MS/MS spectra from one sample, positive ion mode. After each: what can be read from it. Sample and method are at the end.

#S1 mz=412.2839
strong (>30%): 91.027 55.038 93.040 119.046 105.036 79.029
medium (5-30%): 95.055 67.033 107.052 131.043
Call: Tentative composition C26H38NO3+. This ion alone may not settle the call. Some main peaks are unassigned, so the spectrum may be mixed. Observed at 1.7 min.

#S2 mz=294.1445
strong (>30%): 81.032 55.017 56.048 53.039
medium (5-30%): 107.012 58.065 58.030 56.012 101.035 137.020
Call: Low-mass fragments fit 58.065 C3H8N+, 58.030 C2H4NO+, 56.048 C3H6N+, 56.012 C2H2NO+, 55.017 C3H3O+, 53.039 C4H5+. Ranked ion formulas (unconfirmed): C14H20N3O4+ (86% of fragment height). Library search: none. Observed at 1.7 min.

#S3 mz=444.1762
strong (>30%): 137.025 72.081 [C4H10N+]
medium (5-30%): 81.034 [C5H5O+] 109.029 [C6H5O2+] 56.050 [C3H6N+] 58.065 [C3H8N+] 98.097 [C6H12N+] 55.055 [C4H7+] 57.034 [C3H5O+] 107.013
Call: Likely formula C22H25N3O7 ([M+H]+, ion C22H26N3O7+). Observed at 1.8 min.
Candidates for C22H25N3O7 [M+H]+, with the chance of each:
  53% Photobactin, CC1OC(c2cccc(O)c2O)=NC1C(=O)NCCCCNC(=O)c1cccc(O)c1O
  47% none of these

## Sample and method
Sample origin: Antarctic bacteria
Acquired on: Agilent QTOF
Sample metadata: medium: CGA; treatment: lipopolysaccharide (LPS)
Dataset: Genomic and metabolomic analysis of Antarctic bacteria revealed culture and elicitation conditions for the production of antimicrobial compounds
Keywords: Metabolome, Antarctic, Bacteria
Repository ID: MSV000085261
